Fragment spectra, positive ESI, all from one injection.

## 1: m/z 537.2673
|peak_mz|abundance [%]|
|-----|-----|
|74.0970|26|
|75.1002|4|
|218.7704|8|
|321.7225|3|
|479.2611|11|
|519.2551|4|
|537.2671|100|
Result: Tentative composition C26H42NaO10+. This ion alone may not settle the call. It comes off at 467 s.

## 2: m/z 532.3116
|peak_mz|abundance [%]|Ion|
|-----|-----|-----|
|57.0706|8|C4H9+|
|74.0970|100||
|87.0445|6|C4H7O2+|
|103.0393|24|C4H7O3+|
|143.1067|7|C8H15O2+|
|161.0957|7|C11H13O+|
|217.1844|28||
|245.1542|9|C16H21O2+|
|289.1778|11||
|451.2687|7||
Result: Tentative composition C26H46NO10+. Estimated probability 0.89. It comes off at 467 s.

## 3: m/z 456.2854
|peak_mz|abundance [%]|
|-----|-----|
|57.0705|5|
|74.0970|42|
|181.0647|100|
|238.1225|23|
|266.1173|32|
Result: Low-mass fragments fit 74.0970 C4H12N+, 57.0705 C4H9+. No confident formula. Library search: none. It comes off at 469 s.

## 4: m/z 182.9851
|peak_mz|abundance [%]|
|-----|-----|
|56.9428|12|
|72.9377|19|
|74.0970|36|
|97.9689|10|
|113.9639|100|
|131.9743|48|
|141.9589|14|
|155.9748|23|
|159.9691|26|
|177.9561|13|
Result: Likely inorganic or metal-containing ion. Estimated probability 0.80. It comes off at 469 s.

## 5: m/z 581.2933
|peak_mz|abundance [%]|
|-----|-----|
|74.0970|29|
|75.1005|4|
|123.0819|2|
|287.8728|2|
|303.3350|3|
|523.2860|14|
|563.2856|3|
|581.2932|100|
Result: The ion is C28H46NaO11+. This ion alone may not settle the call. It comes off at 470 s.

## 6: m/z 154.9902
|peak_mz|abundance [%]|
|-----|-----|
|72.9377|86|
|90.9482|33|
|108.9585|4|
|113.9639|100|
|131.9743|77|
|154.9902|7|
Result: Likely inorganic or metal-containing ion. Estimated probability 0.80. It comes off at 471 s.

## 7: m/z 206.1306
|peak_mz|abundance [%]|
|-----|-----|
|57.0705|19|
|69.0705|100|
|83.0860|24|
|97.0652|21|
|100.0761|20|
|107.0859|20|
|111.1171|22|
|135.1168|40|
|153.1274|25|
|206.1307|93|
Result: Low-mass fragments fit 153.1274 C10H17O+, 135.1168 C10H15+, 111.1171 C8H15+, 107.0859 C8H11+, 100.0761 C5H10NO+, 97.0652 C6H9O+, 83.0860 C6H11+, 69.0705 C5H9+. No confident formula. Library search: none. It comes off at 473 s.

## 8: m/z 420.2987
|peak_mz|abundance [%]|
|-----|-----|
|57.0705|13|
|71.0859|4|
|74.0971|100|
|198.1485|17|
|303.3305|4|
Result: Low-mass fragments fit 74.0971 C4H12N+, 57.0705 C4H9+. No confident formula. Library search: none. It comes off at 474 s.

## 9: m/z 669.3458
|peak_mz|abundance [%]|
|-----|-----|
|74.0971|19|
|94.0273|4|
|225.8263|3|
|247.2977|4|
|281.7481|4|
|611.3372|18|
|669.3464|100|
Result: The ion is C32H54NaO13+. This ion alone may not settle the call. It comes off at 474 s.

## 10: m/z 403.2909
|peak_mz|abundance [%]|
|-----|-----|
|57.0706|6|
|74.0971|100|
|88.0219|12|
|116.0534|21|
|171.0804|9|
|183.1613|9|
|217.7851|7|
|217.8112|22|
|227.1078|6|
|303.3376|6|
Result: Low-mass fragments fit 171.0804 C12H11O+, 74.0971 C4H12N+. No confident formula. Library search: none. It comes off at 476 s.

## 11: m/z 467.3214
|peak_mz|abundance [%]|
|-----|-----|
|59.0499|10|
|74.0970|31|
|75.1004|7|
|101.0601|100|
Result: Low-mass fragments fit 101.0601 C5H9O2+, 74.0970 C4H12N+. No confident formula. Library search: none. It comes off at 477 s.

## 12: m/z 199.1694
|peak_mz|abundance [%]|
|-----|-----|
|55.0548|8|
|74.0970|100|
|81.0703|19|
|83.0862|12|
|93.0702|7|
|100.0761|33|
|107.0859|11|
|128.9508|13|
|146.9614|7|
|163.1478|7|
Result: Ion C12H23O2+, likely [M+H]+ of C12H22O2; structure open. Much of the strong signal is not assigned to this ion. It comes off at 478 s.

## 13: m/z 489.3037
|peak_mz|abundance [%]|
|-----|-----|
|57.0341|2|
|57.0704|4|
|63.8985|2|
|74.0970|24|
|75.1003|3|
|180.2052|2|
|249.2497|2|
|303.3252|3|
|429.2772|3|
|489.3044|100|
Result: Low-mass fragments fit 74.0970 C4H12N+, 57.0704 C4H9+, 57.0341 C3H5O+. No confident formula. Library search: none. It comes off at 478 s.

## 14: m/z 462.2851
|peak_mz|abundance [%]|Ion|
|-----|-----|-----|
|57.0706|12|C4H9+|
|74.0970|100||
|303.3313|6||
Result: Tentative composition C26H40NO6+. This scan alone may not settle the call. Estimated probability 0.73. It comes off at 479 s.

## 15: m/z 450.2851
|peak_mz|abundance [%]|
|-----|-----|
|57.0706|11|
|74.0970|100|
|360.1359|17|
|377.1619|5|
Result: Low-mass fragments fit 74.0970 C4H12N+. Formula candidates: C25H40NO6+, score 0.18. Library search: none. It comes off at 481 s.

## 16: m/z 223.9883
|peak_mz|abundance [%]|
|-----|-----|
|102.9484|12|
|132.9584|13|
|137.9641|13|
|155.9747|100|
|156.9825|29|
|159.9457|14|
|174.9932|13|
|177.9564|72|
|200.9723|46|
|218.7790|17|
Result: Likely inorganic or metal-containing ion. Estimated probability 0.80. It comes off at 482 s.

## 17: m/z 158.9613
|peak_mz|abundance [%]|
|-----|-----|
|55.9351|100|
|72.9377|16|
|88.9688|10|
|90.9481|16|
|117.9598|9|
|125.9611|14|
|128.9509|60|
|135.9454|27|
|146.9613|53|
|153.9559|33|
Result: Likely inorganic or metal-containing ion. Estimated probability 0.80. It comes off at 483 s.

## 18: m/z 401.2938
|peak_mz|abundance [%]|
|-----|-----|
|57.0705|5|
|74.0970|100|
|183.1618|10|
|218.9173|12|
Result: Low-mass fragments fit 74.0970 C4H12N+, 57.0705 C4H9+. No confident formula. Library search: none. It comes off at 483 s.

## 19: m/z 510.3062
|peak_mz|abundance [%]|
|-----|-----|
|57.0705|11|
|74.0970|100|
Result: Low-mass fragments fit 74.0970 C4H12N+. Formula candidates: C27H44NO8+, score 0.32. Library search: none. It comes off at 484 s.

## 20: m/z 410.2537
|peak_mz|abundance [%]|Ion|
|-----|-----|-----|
|57.0705|13|C4H9+|
|59.0499|4|C3H7O+|
|74.0970|100|C4H12N+|
|129.0701|5|C10H9+|
|219.9907|13||
Result: Tentative composition C22H36NO6+. Estimated probability 0.60. It comes off at 484 s.
Chance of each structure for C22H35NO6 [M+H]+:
- CCCCNC(=O)C1OC2OC3(CCCCC3)OC2C2OC3(CCCCC3)OC12: 0.28
- something else: 0.72

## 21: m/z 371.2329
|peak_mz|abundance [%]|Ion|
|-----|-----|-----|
|57.0707|10|C4H9+|
|74.0970|78|C4H12N+|
|181.0649|100|C13H9O+|
Result: Tentative composition C22H31N2O3+. Estimated probability 0.76. It comes off at 484 s.

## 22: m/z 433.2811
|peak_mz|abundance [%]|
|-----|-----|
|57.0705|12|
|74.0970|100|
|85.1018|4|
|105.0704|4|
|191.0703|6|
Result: Formula candidates: C23H37N4O4+, score 0.69. The first would be C23H36N4O4 as [M+H]+. Under C23H37N4O4+: peaks explained: 191.0703 C11H11O3+, 105.0704 C8H9+, 85.1018 C6H13+, 74.0970 C4H12N+, 57.0705 C4H9+. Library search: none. It comes off at 484 s.

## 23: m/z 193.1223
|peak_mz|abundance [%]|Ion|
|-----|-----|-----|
|57.0705|27|C4H9+|
|81.0701|10|C6H9+|
|105.0702|12|C8H9+|
|119.0852|14|C9H11+|
|133.1006|12|C10H13+|
|137.0601|34|C8H9O2+|
|137.0957|10|C9H13O+|
|147.1167|15|C11H15+|
|175.1123|9|C12H15O+|
|193.1218|100|C12H17O2+ (precursor)|
Result: Ion C12H17O2+, likely [M+H]+ of C12H16O2; structure open. Estimated probability 0.74. It comes off at 485 s.

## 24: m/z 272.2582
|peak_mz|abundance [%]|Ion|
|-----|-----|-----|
|57.0706|15|C4H9+|
|58.0658|35|C3H8N+|
|71.0862|9|C5H11+|
|85.1017|4|C6H13+|
|104.0710|38|C4H10NO2+|
|272.2582|100|C16H34NO2+ (precursor)|
Result: Likely 2-(Dodecyldimethylammonio)acetate, CCCCCCCCCCCC[N+](C)(C)CC(=O)[O-] or a close isomer (C16H33NO2, [M+H]+). Likely class: Carboxylic acids and derivatives. Estimated probability 0.82. It comes off at 485 s.
Chance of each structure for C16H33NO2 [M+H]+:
- 2-(Dodecyldimethylammonio)acetate, CCCCCCCCCCCC[N+](C)(C)CC(=O)[O-]: 0.82
- something else: 0.18

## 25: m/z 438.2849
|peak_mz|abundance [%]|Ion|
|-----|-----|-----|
|57.0704|12|C4H9+|
|74.0970|100|C4H12N+|
Result: Tentative composition C24H40NO6+. This scan alone may not settle the call. Estimated probability 0.84. It comes off at 487 s.

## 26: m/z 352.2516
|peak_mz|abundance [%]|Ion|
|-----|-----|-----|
|57.0706|7|C4H9+|
|71.0863|3|C5H11+|
|74.0970|3|C4H12N+|
|84.0813|12|C5H10N+|
|85.1016|1|C6H13+|
|86.0967|2|C5H12N+|
|166.0532|9|C5H12NO3S+|
|184.0638|29|C5H14NO4S+|
|214.2519|2||
|352.2512|100|C17H38NO4S+ (precursor)|
Result: The ion is C17H38NO4S+. Estimated probability 0.99. It comes off at 487 s.
Chance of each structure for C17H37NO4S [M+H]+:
- dodecyl-(2-hydroxy-3-sulfopropyl)-dimethylazanium, CCCCCCCCCCCC[N+](C)(C)CC(O)CS(=O)(=O)[O-]: 0.30
- something else: 0.70

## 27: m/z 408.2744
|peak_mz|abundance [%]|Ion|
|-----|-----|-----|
|57.0707|12|C4H9+|
|74.0970|100|C4H12N+|
|172.0854|4||
|370.2277|20||
Result: Tentative composition C23H38NO5+. Estimated probability 0.78. It comes off at 488 s.
Chance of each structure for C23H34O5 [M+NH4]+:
- Mevastatin, CCC(C)C(=O)OC1CCC=C2C=CC(C)C(CCC3CC(O)CC(=O)O3)C21: 0.13
- something else: 0.87

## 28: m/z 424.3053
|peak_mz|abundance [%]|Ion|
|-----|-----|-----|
|57.0703|7|C4H9+|
|74.0970|100|C4H12N+|
|260.0373|5||
|298.9490|5||
|303.3391|8||
|312.1636|6||
|333.2054|5||
|392.3095|4||
Result: Tentative composition C24H42NO5+. This scan alone may not settle the call. Estimated probability 0.85. It comes off at 490 s.

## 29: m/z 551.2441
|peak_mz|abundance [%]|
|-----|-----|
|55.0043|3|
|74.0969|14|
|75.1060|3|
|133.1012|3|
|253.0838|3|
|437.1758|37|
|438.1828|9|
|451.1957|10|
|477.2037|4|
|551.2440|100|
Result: Low-mass fragments fit 133.1012 C10H13+, 74.0969 C4H12N+. No confident formula. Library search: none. It comes off at 490 s.

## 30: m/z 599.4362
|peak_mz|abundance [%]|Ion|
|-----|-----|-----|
|57.0341|8|C3H5O+|
|59.0498|100|C3H7O+|
|74.0969|7||
|117.0912|16|C6H13O2+|
|217.0957|4||
|217.1214|17||
Result: Likely PPG (10), CC(O)COC(C)COC(C)COC(C)COC(C)COC(C)COC(C)COC(C)COC(C)COC(C)CO or a close isomer (C30H62O11, [M+H]+). Likely class: Organooxygen compounds. Estimated probability 0.83. It comes off at 491 s.
Chance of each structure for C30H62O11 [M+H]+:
- PPG (10), CC(O)COC(C)COC(C)COC(C)COC(C)COC(C)COC(C)COC(C)COC(C)COC(C)CO: 0.44
- CC(O)COC(C)COC(C)COC(C)COC(C)COCC(C)OCC(C)OCC(C)OCC(C)OCC(C)O: 0.11
- something else: 0.45

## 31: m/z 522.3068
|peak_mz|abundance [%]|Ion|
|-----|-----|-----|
|57.0706|13|C4H9+|
|58.0329|4||
|59.9910|4||
|74.0970|67|C4H12N+|
|116.0531|20||
|149.0960|4|C10H13O+|
|172.1153|15||
|206.1030|18|C8H16NO5+|
|223.8677|3||
|522.3074|100|C28H44NO8+ (precursor)|
Result: Tentative composition C28H44NO8+. This scan alone may not settle the call. Estimated probability 0.70. It comes off at 493 s.

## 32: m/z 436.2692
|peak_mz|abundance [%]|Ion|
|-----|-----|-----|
|57.0706|10|C4H9+|
|74.0971|100|C4H12N+|
|135.0808|14|C9H11O+|
|209.1176|11|C12H17O3+|
|223.1398|11||
Result: Tentative composition C24H38NO6+. This ion alone may not settle the call. Estimated probability 0.57. It comes off at 495 s.

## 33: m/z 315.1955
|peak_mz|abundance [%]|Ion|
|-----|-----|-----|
|147.0802|17|C10H11O+|
|187.1118|100|C13H15O+|
|195.1166|11|C15H15+|
|199.1113|16|C14H15O+|
|213.1276|13|C15H17O+|
|217.1335|50||
|227.1428|11|C16H19O+|
|269.1892|15||
|303.3298|11||
|315.1952|59|C20H27O3+ (precursor)|
Result: Likely CC(C)c1ccc2c(c1)C(=O)CC1C(C)(C(=O)O)CCCC21C or a close isomer (C20H26O3, [M+H]+). Likely class: Prenol lipids. Estimated probability 0.72. It comes off at 497 s.
Chance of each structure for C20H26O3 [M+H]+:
- CC(C)c1ccc2c(c1)C(=O)CC1C(C)(C(=O)O)CCCC21C: 0.27
- CC(C)c1ccc2c(c1)C(=O)CC1C(C)(OC=O)CCCC21C: 0.11
- CC(C)c1ccc2c(c1)C(=O)C(O)C1C(C)(C=O)CCCC21C: 0.10
- CC(C)c1ccc2c(c1)C(=O)CC1(C)C(C(=O)O)CCCC21C: 0.04
- something else: 0.48

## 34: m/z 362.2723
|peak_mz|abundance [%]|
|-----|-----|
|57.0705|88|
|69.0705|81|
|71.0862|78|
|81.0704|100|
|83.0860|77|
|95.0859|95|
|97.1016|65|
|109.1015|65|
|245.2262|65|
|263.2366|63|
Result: Low-mass fragments fit 109.1015 C8H13+, 97.1016 C7H13+, 95.0859 C7H11+, 83.0860 C6H11+, 81.0704 C6H9+, 69.0705 C5H9+. No confident formula. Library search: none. It comes off at 497 s.

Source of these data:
Source given for the study: environmental samples
Acquired on: Q Exactive
Setting: shipboard incubation experiment
Material: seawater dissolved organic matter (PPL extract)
Method: LC-MS/MS positive mode, Q Exactive
Project: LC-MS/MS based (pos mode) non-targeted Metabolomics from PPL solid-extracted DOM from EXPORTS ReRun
